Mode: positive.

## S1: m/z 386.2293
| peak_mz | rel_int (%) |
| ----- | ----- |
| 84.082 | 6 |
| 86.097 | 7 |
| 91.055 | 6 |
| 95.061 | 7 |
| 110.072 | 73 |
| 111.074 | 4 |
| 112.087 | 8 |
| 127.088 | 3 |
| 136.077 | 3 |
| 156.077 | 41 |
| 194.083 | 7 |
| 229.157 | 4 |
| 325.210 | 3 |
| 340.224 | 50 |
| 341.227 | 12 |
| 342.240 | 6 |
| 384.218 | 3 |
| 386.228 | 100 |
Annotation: Losses from the precursor: CH2O2 to 340.224. Tentative composition C18H32N3O6+. Likely class: Carboxylic acids and derivatives. A better scan would help confirm this. Estimated probability 0.87. Observed at 153 s.

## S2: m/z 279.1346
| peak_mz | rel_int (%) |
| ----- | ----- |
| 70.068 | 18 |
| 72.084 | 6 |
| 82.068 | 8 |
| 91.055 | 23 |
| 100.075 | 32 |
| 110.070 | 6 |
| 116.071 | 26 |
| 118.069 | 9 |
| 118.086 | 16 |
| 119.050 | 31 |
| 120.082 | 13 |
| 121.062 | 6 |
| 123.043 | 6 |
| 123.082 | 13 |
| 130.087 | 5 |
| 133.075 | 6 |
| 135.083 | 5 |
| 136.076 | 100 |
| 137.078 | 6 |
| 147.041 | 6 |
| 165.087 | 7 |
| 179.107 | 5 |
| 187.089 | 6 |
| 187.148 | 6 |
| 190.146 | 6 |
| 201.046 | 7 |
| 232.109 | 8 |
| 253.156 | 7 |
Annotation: Tentatively tyrosyl-proline, NC(Cc1ccc(O)cc1)C(=O)N1CCCC1C(=O)O or a related isomer (C14H18N2O4, [M+H]+). Likely class: Carboxylic acids and derivatives. Estimated probability 0.55. Observed at 68 s.
Possible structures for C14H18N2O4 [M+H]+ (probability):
  tyrosyl-proline, NC(Cc1ccc(O)cc1)C(=O)N1CCCC1C(=O)O (0.55)
  other (0.45)

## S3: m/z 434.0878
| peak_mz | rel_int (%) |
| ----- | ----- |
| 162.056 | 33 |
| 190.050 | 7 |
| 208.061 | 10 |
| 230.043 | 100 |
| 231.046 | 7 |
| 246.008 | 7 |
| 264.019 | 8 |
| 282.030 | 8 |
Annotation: Formula candidates: C15H20N3O10S+ (score 0.47, explains 100%). Observed at 141 s.

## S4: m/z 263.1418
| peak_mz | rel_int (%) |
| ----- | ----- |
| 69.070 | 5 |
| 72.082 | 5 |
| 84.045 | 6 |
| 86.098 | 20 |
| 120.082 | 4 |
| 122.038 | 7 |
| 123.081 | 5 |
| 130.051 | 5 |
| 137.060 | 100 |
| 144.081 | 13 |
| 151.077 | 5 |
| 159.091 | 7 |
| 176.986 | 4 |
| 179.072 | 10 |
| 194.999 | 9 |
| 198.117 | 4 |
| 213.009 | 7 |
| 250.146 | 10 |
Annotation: C11H23N2O3S+; most likely C11H22N2O3S as [M+H]+. No structure assigned. Likely class: Carboxylic acids and derivatives. A better scan would help confirm this. Estimated probability 0.78. Observed at 95 s.

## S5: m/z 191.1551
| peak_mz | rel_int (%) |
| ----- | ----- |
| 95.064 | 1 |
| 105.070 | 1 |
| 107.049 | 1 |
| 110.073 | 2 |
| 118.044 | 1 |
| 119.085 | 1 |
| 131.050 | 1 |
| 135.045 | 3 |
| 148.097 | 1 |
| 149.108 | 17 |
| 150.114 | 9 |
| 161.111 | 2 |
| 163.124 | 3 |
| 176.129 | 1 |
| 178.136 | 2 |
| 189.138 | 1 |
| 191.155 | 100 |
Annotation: Losses from the precursor: C2H4 to 163.124, C3H6 to 149.108. The ion is C12H19N2+. A better scan would help confirm this. Estimated probability 0.97. Observed at 163 s.

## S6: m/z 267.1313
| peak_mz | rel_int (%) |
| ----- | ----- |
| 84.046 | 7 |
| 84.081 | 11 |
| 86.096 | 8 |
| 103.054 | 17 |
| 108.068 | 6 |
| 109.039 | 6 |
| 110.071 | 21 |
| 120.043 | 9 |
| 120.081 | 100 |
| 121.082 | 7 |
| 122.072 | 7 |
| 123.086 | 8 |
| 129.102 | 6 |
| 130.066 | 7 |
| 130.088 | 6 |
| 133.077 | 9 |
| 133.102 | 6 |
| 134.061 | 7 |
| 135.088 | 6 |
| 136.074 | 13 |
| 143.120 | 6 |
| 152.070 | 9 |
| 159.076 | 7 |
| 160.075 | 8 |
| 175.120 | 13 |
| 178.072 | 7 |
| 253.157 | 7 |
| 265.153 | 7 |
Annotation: Small ions: 110.071 C5H8N3+, 84.081 C5H10N+. Observed at 38 s.

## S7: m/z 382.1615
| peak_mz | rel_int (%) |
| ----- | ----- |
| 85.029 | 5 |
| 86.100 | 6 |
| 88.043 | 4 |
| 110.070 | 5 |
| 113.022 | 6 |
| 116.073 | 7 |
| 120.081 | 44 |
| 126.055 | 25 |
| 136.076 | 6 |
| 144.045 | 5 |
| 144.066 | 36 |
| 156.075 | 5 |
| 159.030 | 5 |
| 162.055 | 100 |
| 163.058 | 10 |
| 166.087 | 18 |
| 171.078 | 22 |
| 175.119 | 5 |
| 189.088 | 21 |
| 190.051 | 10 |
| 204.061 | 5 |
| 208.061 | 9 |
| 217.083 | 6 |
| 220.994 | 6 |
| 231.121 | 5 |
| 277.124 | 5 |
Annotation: Tentatively Glu-Ser-Phe, NC(CCC(=O)O)C(=O)NC(CO)C(=O)NC(Cc1ccccc1)C(=O)O or a related isomer (C17H23N3O7, [M+H]+). Estimated probability 0.51. Observed at 134 s.
Possible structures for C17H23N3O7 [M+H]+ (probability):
  Ser-Glu-Phe, NC(CO)C(=O)NC(CCC(=O)O)C(=O)NC(Cc1ccccc1)C(=O)O (0.30)
  Glu-Ser-Phe, NC(CCC(=O)O)C(=O)NC(CO)C(=O)NC(Cc1ccccc1)C(=O)O (0.05)
  Asp-Thr-Phe, CC(O)C(NC(=O)C(N)CC(=O)O)C(=O)NC(Cc1ccccc1)C(=O)O (0.05)
  other (0.60)

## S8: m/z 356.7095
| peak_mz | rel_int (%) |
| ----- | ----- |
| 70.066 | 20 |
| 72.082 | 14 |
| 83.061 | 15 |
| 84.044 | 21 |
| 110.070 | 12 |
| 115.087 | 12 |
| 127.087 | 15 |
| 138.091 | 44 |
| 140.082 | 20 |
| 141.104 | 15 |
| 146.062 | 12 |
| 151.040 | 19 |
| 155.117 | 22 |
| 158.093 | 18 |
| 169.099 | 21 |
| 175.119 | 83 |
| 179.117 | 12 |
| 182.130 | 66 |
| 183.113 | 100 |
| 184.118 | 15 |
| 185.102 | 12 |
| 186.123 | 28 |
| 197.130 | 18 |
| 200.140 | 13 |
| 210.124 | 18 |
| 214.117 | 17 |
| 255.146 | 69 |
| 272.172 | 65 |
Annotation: Small ions: 140.082 C6H10N3O+, 84.044 C4H6NO+, 83.061 C4H7N2+. Observed at 155 s.

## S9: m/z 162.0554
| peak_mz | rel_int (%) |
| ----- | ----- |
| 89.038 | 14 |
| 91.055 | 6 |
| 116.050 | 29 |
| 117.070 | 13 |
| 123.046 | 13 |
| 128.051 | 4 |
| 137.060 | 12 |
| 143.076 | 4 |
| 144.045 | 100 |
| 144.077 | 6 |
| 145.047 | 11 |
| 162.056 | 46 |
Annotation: Losses from the precursor: H2O to 144.045, CH2O2 to 116.050. C9H8NO2+; most likely C9H7NO2 as [M+H]+. No structure assigned. A better scan would help confirm this. Estimated probability 0.92. Observed at 106 s.
Possible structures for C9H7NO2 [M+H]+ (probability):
  2,8-Quinolinediol, O=c1ccc2cccc(O)c2[nH]1 (0.07)
  quinoline-2,6-diol, Oc1ccc2nc(O)ccc2c1 (0.07)
  2,4-Quinolinediol, Oc1cc(O)c2ccccc2n1 (0.05)
  1,5-isoquinolinediol, O=c1[nH]ccc2c(O)cccc12 (0.05)
  7-hydroxy-1H-quinolin-2-one, O=c1ccc2ccc(O)cc2[nH]1 (0.03)
  other (0.73)

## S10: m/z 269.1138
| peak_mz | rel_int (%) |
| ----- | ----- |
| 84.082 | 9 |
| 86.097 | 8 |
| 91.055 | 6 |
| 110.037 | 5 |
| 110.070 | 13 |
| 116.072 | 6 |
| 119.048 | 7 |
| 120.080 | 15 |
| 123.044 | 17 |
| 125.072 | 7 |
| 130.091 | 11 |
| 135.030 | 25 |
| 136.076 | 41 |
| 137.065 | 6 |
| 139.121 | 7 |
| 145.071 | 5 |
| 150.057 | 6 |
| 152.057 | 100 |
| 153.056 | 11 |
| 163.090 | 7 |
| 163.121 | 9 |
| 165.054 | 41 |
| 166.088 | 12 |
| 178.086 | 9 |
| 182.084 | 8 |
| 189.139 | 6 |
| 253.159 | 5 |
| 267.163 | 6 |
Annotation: Tentatively Ser-Tyr, NC(CO)C(=O)NC(Cc1ccc(O)cc1)C(=O)O or a related isomer (C12H16N2O5, [M+H]+). Likely class: Carboxylic acids and derivatives. A better scan would help confirm this. Estimated probability 0.54. Observed at 31 s.
Possible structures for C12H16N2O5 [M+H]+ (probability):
  Ser-Tyr, NC(CO)C(=O)NC(Cc1ccc(O)cc1)C(=O)O (0.54)
  Tyrosyl-Serine, NC(Cc1ccc(O)cc1)C(=O)NC(CO)C(=O)O (0.04)
  other (0.42)

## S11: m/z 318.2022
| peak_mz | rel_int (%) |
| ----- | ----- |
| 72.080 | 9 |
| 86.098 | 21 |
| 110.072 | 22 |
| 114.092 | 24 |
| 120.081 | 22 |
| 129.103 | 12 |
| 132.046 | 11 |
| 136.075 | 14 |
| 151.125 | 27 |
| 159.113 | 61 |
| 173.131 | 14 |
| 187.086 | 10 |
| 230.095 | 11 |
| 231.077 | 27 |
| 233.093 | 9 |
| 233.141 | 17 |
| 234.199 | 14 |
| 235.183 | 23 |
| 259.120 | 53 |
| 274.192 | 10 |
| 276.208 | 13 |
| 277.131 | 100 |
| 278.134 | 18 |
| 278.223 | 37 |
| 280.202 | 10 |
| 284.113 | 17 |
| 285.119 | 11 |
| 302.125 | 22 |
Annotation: Tentative composition C14H28N3O5+. A better scan would help confirm this. Much of the strong signal is not assigned to this ion. Observed at 157 s.

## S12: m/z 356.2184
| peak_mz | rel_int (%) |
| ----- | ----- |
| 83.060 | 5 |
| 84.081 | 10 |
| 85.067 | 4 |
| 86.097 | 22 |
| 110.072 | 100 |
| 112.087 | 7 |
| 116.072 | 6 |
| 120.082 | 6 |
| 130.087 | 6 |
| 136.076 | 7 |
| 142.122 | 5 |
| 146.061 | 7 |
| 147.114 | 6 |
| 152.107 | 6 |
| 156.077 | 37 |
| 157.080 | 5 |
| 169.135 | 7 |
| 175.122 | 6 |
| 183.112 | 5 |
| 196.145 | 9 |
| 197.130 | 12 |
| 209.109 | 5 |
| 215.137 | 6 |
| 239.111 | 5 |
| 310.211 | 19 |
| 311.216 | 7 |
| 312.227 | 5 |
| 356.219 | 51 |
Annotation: Tentative composition C17H30N3O5+. A better scan would help confirm this. Estimated probability 0.74. Observed at 161 s.

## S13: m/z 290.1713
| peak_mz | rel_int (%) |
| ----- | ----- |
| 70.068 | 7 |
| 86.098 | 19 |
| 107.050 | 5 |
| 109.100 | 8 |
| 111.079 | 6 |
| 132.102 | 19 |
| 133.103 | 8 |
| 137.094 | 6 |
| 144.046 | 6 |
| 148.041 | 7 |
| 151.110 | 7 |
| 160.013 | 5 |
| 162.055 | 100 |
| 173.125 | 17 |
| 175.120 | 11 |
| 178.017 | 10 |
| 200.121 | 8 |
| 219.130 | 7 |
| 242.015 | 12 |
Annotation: C12H24N3O5+; most likely C12H23N3O5 as [M+H]+. No structure assigned. A better scan would help confirm this. Estimated probability 0.76. Observed at 80 s.

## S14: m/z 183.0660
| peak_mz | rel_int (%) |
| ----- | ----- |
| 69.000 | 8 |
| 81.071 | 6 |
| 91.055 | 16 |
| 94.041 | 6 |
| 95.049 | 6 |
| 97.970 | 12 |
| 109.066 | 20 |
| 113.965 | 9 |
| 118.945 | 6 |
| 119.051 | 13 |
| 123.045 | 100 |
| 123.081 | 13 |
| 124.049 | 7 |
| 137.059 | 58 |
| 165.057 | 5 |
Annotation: Losses from the precursor: C2H4O2 to 123.045, CH2O2 + H2O to 119.051, C2H2O3 to 109.066. Tentative composition C9H11O4+. Another ion of the same compound would help confirm this. Estimated probability 0.54. Observed at 104 s.

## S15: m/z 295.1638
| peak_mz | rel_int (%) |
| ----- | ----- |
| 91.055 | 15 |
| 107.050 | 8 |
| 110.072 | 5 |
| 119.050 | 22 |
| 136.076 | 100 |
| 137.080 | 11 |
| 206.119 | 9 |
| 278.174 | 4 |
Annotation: Small ions: 107.050 C7H7O+, 91.055 C7H7+. Observed at 155 s.

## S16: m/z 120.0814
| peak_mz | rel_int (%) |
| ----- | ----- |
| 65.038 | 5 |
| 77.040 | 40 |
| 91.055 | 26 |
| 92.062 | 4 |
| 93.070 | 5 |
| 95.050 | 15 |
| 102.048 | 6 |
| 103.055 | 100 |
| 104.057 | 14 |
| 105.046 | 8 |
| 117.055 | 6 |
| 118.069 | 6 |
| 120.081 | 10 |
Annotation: Losses from the precursor: NH3 to 103.055. The ion is C8H10N+. A better scan would help confirm this. Estimated probability 0.91. Observed at 37 s.

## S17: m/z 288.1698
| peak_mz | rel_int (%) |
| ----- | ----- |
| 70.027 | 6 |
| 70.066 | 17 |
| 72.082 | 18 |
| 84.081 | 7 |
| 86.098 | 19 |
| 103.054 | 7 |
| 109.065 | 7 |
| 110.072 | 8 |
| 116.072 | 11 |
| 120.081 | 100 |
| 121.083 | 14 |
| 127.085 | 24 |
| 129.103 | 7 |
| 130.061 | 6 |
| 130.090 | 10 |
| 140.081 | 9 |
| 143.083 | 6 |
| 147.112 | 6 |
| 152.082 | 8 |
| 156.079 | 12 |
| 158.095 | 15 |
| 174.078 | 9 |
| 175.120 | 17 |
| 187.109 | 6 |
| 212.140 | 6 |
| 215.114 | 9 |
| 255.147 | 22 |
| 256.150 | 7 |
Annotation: Small ions: 120.081 C8H10N+, 110.072 C5H8N3+, 70.066 C4H8N+. Observed at 160 s.

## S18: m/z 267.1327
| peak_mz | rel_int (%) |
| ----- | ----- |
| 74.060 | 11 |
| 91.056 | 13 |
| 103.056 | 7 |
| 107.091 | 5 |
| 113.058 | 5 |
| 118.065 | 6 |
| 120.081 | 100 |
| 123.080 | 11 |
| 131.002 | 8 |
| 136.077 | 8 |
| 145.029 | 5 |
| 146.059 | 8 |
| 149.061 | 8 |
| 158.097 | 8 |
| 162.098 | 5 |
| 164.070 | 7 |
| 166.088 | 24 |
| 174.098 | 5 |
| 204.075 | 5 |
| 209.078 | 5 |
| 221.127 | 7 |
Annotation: Small ions: 158.097 C11H12N+, 120.081 C8H10N+, 74.060 C3H8NO+. Observed at 81 s.

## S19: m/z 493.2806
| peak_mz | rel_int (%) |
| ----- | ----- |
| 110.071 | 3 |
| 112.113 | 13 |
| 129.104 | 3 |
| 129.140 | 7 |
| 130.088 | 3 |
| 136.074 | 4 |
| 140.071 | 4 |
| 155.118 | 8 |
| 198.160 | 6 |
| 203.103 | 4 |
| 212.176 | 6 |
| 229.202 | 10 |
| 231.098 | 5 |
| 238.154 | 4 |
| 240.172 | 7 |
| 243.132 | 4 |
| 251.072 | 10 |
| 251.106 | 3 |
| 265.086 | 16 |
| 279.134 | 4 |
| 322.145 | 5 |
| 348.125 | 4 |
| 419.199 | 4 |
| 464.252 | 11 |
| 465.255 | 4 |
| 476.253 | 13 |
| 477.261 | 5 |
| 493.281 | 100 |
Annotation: Tentatively O=C1C2c3cc(ccc3OC2c2ccc(O)cc2)C2CC(O)=NCCCN1CCCCNCCCN2 or a related isomer (C28H36N4O4, [M+H]+). Estimated probability 0.51. Observed at 150 s.
Possible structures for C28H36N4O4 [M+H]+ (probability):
  O=C1C2c3cc(ccc3OC2c2ccc(O)cc2)C2CC(O)=NCCCN1CCCCNCCCN2 (0.42)
  O=C1CC2NCCCNCCCCN(CCCN1)C(=O)C1c3c(cccc32)OC1c1ccc(O)cc1 (0.13)
  O=C1CC2NCCCNCCCCN(CCCN1)C(=O)C=Cc1ccc(O)c(c1)Oc1ccc2cc1 (0.06)
  other (0.39)

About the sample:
Sample origin: Mus musculus
Acquired on: maXis
Preparation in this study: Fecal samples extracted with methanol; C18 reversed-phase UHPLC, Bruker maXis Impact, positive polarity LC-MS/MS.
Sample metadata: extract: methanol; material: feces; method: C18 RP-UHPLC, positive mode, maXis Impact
Dataset: SEED Mouse Fecal
MassIVE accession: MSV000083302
